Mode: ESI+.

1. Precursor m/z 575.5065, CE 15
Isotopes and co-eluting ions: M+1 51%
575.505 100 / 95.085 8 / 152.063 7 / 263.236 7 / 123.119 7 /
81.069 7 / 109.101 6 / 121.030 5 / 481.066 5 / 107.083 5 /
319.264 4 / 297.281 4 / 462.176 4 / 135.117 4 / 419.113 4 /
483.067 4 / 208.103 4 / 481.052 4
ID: Best ion formula, uncertain: C37H67O4+. A better scan would help confirm this. RT = 12.7 min

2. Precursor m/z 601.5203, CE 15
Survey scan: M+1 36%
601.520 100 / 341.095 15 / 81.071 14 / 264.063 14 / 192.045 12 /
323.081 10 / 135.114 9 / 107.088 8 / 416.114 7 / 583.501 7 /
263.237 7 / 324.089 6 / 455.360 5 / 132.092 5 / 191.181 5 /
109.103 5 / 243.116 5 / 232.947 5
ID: Best ion formula, uncertain: C39H69O4+. A better scan would help confirm this. RT = 12.7 min

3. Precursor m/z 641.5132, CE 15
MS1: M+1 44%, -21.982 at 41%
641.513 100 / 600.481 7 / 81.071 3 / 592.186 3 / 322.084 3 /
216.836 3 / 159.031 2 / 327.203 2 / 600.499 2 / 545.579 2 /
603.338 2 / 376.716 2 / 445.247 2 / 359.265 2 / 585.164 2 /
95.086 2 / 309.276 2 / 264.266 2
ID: Best ion formula, uncertain: C39H70NaO5+. A better scan would help confirm this. RT = 12.7 min

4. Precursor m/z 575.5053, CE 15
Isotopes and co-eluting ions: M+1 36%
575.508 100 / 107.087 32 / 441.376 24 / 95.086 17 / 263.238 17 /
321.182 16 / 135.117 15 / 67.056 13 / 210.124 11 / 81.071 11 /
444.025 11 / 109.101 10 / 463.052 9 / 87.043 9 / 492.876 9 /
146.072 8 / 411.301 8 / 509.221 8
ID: Best ion formula, uncertain: C37H67O4+. A better scan would help confirm this. RT = 12.7 min

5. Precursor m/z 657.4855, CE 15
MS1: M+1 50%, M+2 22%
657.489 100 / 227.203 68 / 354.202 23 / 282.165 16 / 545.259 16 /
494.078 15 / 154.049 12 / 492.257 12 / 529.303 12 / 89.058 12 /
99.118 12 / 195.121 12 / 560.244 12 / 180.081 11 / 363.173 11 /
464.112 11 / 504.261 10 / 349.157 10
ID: Not annotated. RT = 12.7 min

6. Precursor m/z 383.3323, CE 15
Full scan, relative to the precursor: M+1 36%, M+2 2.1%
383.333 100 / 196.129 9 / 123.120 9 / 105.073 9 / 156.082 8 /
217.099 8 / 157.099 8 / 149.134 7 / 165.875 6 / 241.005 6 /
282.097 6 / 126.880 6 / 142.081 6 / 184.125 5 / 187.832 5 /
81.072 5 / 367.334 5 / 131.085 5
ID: The ion is C27H43O+. A better scan would help confirm this. RT = 12.8 min

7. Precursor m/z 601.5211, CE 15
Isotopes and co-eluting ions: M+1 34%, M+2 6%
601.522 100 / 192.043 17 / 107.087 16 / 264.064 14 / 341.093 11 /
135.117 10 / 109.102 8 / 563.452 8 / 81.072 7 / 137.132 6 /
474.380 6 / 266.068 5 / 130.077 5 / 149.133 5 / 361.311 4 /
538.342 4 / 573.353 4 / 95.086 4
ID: Best ion formula, uncertain: C39H69O4+. A better scan would help confirm this. RT = 12.8 min

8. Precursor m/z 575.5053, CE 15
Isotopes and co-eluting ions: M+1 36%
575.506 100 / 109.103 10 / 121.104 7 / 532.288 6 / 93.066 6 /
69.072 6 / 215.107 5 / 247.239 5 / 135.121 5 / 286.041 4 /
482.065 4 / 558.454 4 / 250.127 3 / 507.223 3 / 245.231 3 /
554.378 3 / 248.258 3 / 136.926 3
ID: Best ion formula, uncertain: C37H67O4+. A better scan would help confirm this. RT = 12.8 min

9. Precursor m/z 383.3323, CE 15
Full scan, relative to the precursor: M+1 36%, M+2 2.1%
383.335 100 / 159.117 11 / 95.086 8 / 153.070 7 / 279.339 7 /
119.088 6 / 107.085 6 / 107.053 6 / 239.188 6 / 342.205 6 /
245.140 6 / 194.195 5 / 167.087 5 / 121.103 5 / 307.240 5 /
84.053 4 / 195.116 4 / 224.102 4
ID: No annotation. RT = 12.8 min

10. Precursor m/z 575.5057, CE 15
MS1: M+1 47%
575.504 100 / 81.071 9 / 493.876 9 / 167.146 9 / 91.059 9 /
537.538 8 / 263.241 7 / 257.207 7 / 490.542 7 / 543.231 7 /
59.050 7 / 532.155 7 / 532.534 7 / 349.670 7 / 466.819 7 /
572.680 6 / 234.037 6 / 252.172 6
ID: Best ion formula, uncertain: C37H67O4+. A better scan would help confirm this. RT = 12.8 min

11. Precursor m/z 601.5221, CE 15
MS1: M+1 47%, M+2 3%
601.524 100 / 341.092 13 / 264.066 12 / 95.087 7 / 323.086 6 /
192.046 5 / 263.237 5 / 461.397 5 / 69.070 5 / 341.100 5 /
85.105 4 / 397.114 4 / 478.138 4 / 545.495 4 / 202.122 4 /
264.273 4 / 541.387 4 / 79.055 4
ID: Best ion formula, uncertain: C39H69O4+. A better scan would help confirm this. RT = 12.8 min

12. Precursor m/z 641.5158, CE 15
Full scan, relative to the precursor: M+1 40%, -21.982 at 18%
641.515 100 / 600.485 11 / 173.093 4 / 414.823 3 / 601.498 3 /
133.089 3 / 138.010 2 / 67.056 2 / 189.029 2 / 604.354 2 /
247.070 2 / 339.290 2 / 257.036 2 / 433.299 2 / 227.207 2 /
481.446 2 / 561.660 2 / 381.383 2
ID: Best ion formula, uncertain: C39H70NaO5+. A better scan would help confirm this. RT = 12.8 min

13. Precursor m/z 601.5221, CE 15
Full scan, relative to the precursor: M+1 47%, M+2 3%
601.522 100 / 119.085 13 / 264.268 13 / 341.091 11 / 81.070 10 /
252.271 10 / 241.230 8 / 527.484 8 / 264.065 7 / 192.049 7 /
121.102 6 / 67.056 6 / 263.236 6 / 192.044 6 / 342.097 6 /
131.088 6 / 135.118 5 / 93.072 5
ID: Best ion formula, uncertain: C39H69O4+. A better scan would help confirm this. RT = 12.8 min

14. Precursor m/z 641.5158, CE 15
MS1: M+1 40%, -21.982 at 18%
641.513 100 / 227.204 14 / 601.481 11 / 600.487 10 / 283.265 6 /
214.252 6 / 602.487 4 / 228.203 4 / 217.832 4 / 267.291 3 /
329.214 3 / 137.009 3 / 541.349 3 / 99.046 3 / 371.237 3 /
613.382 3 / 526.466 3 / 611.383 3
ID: Best ion formula, uncertain: C39H70NaO5+. A better scan would help confirm this. RT = 12.8 min

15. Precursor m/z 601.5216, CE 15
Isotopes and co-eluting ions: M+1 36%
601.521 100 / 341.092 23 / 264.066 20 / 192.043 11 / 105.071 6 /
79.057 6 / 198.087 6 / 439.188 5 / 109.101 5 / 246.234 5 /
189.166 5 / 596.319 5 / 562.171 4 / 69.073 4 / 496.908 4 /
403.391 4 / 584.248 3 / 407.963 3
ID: Unassigned. RT = 12.8 min

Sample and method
Instrument: Waters SYNAPT G2-S
